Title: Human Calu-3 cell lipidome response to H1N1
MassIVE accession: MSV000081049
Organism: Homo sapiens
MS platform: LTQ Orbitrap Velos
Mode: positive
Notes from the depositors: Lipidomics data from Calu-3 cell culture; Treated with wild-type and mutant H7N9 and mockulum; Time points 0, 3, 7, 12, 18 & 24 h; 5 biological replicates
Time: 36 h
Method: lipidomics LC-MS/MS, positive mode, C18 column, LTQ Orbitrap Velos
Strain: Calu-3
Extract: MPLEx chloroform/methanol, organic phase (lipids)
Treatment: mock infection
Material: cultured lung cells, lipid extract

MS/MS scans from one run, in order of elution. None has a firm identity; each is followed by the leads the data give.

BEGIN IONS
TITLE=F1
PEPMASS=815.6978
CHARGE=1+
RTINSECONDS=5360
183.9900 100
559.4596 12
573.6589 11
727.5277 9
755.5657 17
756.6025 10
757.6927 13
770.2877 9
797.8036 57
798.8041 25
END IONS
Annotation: Tentative composition C47H96N2O6P+. This scan alone may not settle the call.

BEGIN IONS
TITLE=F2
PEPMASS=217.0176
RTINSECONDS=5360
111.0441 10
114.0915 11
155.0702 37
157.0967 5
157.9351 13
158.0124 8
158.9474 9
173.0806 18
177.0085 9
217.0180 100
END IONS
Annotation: Small ions: 111.0441 C6H7O2+.

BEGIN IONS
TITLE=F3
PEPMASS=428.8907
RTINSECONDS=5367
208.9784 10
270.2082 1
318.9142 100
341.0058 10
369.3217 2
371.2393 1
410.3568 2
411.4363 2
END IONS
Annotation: [M+H]+ of C9H15Cl6O4P, probably Tris(1,3-dichloro-2-propyl) phosphate, O=P(OC(CCl)CCl)(OC(CCl)CCl)OC(CCl)CCl. Class: Organic phosphoric acids and derivatives. This scan alone may not settle the call. Estimated probability 0.75.
Chance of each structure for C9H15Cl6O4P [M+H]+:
  Tris(1,3-dichloro-2-propyl) phosphate, O=P(OC(CCl)CCl)(OC(CCl)CCl)OC(CCl)CCl (0.75)
  not listed (0.25)

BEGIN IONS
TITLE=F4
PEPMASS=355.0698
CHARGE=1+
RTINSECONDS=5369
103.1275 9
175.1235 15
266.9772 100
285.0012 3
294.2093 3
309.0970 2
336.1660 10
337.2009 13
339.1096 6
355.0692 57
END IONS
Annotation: Reads as siloxane background ion. This scan alone may not settle the call. Estimated probability 0.93.

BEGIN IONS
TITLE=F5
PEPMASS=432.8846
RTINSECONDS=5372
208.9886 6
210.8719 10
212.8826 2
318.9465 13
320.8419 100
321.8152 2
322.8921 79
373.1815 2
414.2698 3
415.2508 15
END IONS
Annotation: Reads as inorganic or metal-containing ion. This scan alone may not settle the call. Estimated probability 0.78.

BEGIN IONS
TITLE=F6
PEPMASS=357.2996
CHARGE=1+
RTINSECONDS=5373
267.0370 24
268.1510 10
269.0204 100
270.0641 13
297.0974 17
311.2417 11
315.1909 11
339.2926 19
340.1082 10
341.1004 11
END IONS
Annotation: Tentative composition C21H41O4+. This scan alone may not settle the call.

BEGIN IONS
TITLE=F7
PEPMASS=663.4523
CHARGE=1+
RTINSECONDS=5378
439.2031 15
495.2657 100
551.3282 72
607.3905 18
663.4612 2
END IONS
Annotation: [M+H]+ of C42H63O4P, probably Tris(2,4-di-tert-butylphenyl)phosphate, CC(C)(C)c1ccc(OP(=O)(Oc2ccc(C(C)(C)C)cc2C(C)(C)C)Oc2ccc(C(C)(C)C)cc2C(C)(C)C)c(C(C)(C)C)c1. Class: Organic phosphoric acids and derivatives. Estimated probability 0.80.
Chance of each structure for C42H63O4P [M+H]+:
  Tris(2,4-di-tert-butylphenyl)phosphate, CC(C)(C)c1ccc(OP(=O)(Oc2ccc(C(C)(C)C)cc2C(C)(C)C)Oc2ccc(C(C)(C)C)cc2C(C)(C)C)c(C(C)(C)C)c1 (0.80)
  tris(3,5-ditert-butylphenyl) phosphate, CC(C)(C)c1cc(OP(=O)(Oc2cc(C(C)(C)C)cc(C(C)(C)C)c2)Oc2cc(C(C)(C)C)cc(C(C)(C)C)c2)cc(C(C)(C)C)c1 (0.04)
  not listed (0.16)
Peak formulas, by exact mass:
  m/z 439.2031 C26H32O4P+
  m/z 495.2657 C30H40O4P+
  m/z 551.3282 C34H48O4P+
  m/z 607.3905 C38H56O4P+ loss of C4H8
  m/z 663.4612 C42H64O4P+ precursor

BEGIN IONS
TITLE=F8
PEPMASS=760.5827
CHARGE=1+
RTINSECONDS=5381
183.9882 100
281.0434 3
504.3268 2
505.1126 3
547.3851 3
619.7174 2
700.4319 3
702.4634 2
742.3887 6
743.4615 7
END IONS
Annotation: Tentative composition C42H83NO8P+. This scan alone may not settle the call.

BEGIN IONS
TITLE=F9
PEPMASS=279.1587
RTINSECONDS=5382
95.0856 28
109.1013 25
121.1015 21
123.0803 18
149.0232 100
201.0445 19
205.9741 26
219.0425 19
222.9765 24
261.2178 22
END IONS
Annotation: Likely formula C16H22O4 ([M+H]+, ion C16H23O4+). Class: Benzene and substituted derivatives. Estimated probability 0.80.
Chance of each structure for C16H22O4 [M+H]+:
  Dibutyl phthalate, CCCCOC(=O)c1ccccc1C(=O)OCCCC (0.10)
  not listed (0.90)
Peak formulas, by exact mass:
  m/z 95.0856 C7H11+
  m/z 109.1013 C8H13+
  m/z 121.1015 C9H13+
  m/z 123.0803 C8H11O+
  m/z 149.0232 C8H5O3+

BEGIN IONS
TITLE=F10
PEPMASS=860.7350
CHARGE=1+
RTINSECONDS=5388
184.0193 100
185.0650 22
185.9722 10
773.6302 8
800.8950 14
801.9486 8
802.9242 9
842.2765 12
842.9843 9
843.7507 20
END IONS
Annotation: Tentative composition C53H98NO7+. Much of the strong signal is not assigned to this ion.

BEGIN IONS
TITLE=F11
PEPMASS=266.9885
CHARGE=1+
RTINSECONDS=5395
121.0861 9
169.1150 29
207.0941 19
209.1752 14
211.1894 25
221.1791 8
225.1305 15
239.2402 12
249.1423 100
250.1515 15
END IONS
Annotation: Reads as inorganic or metal-containing ion. This scan alone may not settle the call. Estimated probability 0.61.

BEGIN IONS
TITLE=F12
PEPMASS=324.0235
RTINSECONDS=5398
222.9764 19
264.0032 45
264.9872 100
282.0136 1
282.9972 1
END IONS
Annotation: Formula candidates: C15H9ClF2NO3+ (score 0.55, explains 100%); C14H9F2NO4P+ (score 0.43, explains 100%). The first would be C15H8ClF2NO3 as [M+H]+. If C15H9ClF2NO3+: peaks explained: 264.9872 C13H4ClF2O2+, 264.0032 C13H5ClF2NO+. Neutral losses: C2H4O2 to 264.0032.

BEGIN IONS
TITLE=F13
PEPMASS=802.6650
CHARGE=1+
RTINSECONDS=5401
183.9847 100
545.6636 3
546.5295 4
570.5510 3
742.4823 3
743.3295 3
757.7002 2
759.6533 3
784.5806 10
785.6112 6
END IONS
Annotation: Tentative composition C46H93NO7P+. This scan alone may not settle the call. Much of the strong signal is not assigned to this ion.
